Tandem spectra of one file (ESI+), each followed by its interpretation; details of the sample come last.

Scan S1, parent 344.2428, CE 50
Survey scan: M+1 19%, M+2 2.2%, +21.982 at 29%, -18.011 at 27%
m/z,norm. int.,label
55.054,735,C4H7+
57.070,538,C4H9+
67.054,831,C5H7+
69.070,748,C5H9+
72.081,367,C4H10N+
79.054,465,C6H7+
81.070,445,C6H9+
83.085,534,C6H11+
86.096,999,C5H12N+
93.070,570,C7H9+
95.086,581,C7H11+
107.086,288,C8H11+
109.101,567,C8H13+
170.119,380,
Interpretation: Ion C18H34NO5+, likely [M+H]+ of C18H33NO5; structure open. Eluted at 0.8 min.

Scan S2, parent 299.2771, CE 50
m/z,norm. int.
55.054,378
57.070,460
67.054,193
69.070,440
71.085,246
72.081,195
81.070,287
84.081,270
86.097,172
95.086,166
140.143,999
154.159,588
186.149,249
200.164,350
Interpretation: Composition C18H36NO2+; not identified further. What was isolated is the M+1 isotope of that ion. The spectrum may be mixed. Eluted at 0.8 min.

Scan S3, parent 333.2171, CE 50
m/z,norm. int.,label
57.070,98,C4H9+
58.065,480,C3H8N+
59.068,82,
72.081,95,C4H10N+
91.054,999,C7H7+
92.057,447,
105.070,181,C8H9+
132.081,95,C9H10N+
140.143,166,C9H18N+ (C10H11NO3 lost)
174.127,227,C12H16N+ (C7H13NO3 lost)
188.143,163,C13H18N+ (C6H11NO3 lost)
220.134,84,C13H18NO2+ (C6H11NO lost)
234.149,209,C14H20NO2+ (C5H9NO lost)
241.272,234,
Interpretation: Ion formula probably C19H29N2O3+. The spectrum may be mixed. Eluted at 0.8 min.

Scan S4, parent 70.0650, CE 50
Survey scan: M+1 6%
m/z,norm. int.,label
41.038,6,C3H5+ (CH3N lost)
43.054,10,C3H7+ (HCN lost)
68.049,10,
70.065,999,C4H8N+ precursor
Interpretation: Composition C4H8N+; not identified further. Possibly formed in the source. Eluted at 0.8 min.

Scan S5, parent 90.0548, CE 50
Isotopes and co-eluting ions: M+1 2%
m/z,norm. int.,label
44.049,999,C2H6N+ (CH2O2 lost)
72.081,29,
90.055,48,C3H8NO2+ precursor
Interpretation: [M+H]+ of C3H7NO2; best candidate, uncertain: Alanine, CC(N)C(=O)O. Likely class: Carboxylic acids and derivatives. Eluted at 0.8 min.
Ranked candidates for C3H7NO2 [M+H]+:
  Alanine, CC(N)C(=O)O (0.51)
  Sarcosine, CNCC(=O)O (0.13)
  something else (0.36)

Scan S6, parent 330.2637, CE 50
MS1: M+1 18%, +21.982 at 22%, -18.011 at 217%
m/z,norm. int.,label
55.054,523,C4H7+
57.070,474,C4H9+
67.054,968,C5H7+
69.070,401,C5H9+
79.054,593,C6H7+
81.070,999,C6H9+
83.086,343,C6H11+
91.054,334,C7H7+
93.070,536,C7H9+
95.085,665,C7H11+
97.101,301,C7H13+
105.070,248,C8H9+
107.086,358,C8H11+
109.101,321,C8H13+
Interpretation: [M+NH4]+ of C18H32O4; a weak lead is CCCCCC1OC1CC1OC1CCCCCCCC(=O)O or something close to it. Eluted at 0.8 min.
Ranked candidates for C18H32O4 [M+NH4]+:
  CCCCCC1OC1CC1OC1CCCCCCCC(=O)O (0.41)
  something else (0.59)

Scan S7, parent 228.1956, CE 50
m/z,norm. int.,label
55.054,286,C4H7+ (C9H19NO2 lost)
59.049,727,C3H7O+ (C10H19NO lost)
67.054,287,C5H7+ (C8H19NO2 lost)
72.044,188,C3H6NO+ (C10H20O lost)
72.081,448,C4H10N+ (C9H16O2 lost)
81.070,225,C6H9+ (C7H17NO2 lost)
84.081,269,C5H10N+ (C8H16O2 lost)
86.096,999,C5H12N+ (C8H14O2 lost)
87.100,690,
95.085,337,C7H11+ (C6H15NO2 lost)
127.087,210,
129.055,585,
155.162,211,
211.145,304,
Interpretation: Ion formula probably C13H26NO2+. The spectrum may be mixed. Eluted at 0.8 min.

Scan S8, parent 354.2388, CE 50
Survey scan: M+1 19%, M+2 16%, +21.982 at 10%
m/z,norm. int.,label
54.034,34,
55.054,36,
67.054,32,
69.070,87,C5H9+
82.065,427,C5H8N+
86.096,80,C5H12N+
110.060,56,C6H8NO+
127.087,123,C6H11N2O+
128.070,31,
139.086,171,C7H11N2O+
167.154,106,C10H19N2+ (C8H13NO4 lost)
177.139,71,C11H17N2+ (C7H15NO4 lost)
195.149,999,C11H19N2O+ (C7H13NO3 lost)
223.146,35,
Interpretation: Ion C18H32N3O4+, likely [M+H]+ of C18H31N3O4; structure open. Eluted at 0.8 min.

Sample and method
Source: Escherichia coli
Acquired on: Thermo Orbitrap Exploris 240
Material: culture supernatant
Strain: clinical isolate
Time: 0 h
Treatment: untreated growth control
Data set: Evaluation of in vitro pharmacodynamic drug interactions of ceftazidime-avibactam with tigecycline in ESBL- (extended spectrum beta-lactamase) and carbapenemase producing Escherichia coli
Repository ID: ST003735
